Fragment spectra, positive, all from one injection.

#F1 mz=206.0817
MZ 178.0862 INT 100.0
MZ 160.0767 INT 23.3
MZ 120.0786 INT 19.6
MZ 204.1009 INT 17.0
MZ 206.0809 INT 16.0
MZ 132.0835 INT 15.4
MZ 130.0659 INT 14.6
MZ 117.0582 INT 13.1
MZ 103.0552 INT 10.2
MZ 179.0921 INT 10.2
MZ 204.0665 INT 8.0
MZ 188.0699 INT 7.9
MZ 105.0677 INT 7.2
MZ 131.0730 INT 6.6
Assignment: Mass differences fit CO to 178.0862, CH2O2 to 160.0767. Formula candidates: C11H12NO3+ 0.89. If right, neutral C11H11NO3, [M+H]+. Under C11H12NO3+: main product ions: 188.0699 C11H10NO2+, 178.0862 C10H12NO2+. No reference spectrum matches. RT = 83 s

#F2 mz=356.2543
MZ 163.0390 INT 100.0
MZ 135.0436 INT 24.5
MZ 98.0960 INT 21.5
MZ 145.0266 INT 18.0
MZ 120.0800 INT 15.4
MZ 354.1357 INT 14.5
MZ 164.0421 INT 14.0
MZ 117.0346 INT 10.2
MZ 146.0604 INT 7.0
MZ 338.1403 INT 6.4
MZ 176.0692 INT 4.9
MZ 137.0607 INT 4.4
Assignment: Fragments with one fitting formula: 120.0800 C8H10N+, 98.0960 C6H12N+. Commonly read as 120.0800 (phenylalanine immonium), though other structures fit. Formula: undetermined. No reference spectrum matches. RT = 203 s

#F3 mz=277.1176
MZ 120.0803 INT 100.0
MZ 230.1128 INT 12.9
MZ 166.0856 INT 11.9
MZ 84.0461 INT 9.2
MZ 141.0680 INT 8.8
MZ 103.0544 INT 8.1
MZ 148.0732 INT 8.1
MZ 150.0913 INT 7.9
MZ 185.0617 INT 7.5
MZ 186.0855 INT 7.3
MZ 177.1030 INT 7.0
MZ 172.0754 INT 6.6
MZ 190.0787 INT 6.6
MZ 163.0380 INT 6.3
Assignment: Best ion formula, uncertain: C14H17N2O4+. Likely class: Carboxylic acids and derivatives. Confidence 0.90. RT = 206 s.
Peak assignments: 103.0544 C8H7+; 120.0803 C8H10N+; 150.0913 C9H12NO+; 163.0380 C9H7O3+; 166.0856 C9H12NO2+; 172.0754 C11H10NO+
Candidates for C14H18N2O5 [M+H-H2O]+, with the chance of each: Glutamylphenylalanine, NC(CCC(=O)NC(Cc1ccccc1)C(=O)O)C(=O)O: 0.30; not listed: 0.70

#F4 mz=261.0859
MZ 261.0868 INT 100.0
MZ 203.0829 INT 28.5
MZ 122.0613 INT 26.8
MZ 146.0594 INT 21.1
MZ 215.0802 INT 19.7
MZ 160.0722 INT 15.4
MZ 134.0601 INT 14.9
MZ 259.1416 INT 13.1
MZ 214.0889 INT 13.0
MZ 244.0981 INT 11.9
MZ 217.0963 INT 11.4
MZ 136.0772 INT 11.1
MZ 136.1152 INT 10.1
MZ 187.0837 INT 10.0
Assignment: Best ion formula, uncertain: C13H13N2O4+. This scan alone may not settle the call. RT = 208 s

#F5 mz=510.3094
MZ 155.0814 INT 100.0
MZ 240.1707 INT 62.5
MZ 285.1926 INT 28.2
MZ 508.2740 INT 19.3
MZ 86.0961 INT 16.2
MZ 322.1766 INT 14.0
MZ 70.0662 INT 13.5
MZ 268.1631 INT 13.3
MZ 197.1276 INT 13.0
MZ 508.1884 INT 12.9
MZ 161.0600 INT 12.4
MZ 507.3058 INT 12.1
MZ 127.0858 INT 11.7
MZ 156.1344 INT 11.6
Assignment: Fragments with one fitting formula: 155.0814 C7H11N2O2+, 86.0961 C5H12N+. Commonly read as 86.0961 (leucine or isoleucine immonium), though other structures fit. Formula: undetermined. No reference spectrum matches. RT = 247 s

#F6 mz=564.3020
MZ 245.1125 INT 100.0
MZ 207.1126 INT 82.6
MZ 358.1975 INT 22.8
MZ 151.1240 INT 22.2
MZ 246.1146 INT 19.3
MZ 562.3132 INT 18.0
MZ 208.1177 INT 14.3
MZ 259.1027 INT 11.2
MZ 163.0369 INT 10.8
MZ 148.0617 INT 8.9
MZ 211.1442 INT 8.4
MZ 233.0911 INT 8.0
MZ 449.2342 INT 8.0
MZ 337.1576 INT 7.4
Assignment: Fragments with one fitting formula: 148.0617 C6H6N5+. Formula: undetermined. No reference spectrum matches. RT = 285 s

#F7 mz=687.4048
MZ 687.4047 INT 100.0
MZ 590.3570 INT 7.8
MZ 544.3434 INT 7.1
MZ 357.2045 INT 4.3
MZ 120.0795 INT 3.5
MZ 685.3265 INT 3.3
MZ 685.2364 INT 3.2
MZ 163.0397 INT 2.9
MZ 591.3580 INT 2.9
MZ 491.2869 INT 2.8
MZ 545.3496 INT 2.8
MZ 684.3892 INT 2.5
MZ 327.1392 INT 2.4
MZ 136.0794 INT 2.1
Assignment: Likely formula C33H56N6O8 ([M+Na]+, ion C33H56N6NaO8+). This ion alone may not settle the call. Confidence 0.90. RT = 295 s.
Peak assignments: 163.0397 C10H6NNa+•; 687.4047 C33H56N6NaO8+ (precursor)

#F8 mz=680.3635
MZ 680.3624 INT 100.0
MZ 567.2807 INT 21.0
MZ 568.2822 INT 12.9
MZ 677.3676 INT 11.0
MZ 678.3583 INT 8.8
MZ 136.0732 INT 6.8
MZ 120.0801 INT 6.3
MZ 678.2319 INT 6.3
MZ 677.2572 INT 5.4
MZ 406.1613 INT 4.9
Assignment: Best ion formula, uncertain: C34H51N5NaO8+. This ion alone may not settle the call. RT = 321 s

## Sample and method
Source given for the study: food metagenome
Mass spectrometer: maXis
Study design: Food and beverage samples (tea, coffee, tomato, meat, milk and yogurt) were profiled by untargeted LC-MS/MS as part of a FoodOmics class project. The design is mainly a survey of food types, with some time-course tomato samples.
This injection: material: coffee; extract: ethanol; method: C18 reversed-phase UHPLC, maXis Impact, positive mode
Title: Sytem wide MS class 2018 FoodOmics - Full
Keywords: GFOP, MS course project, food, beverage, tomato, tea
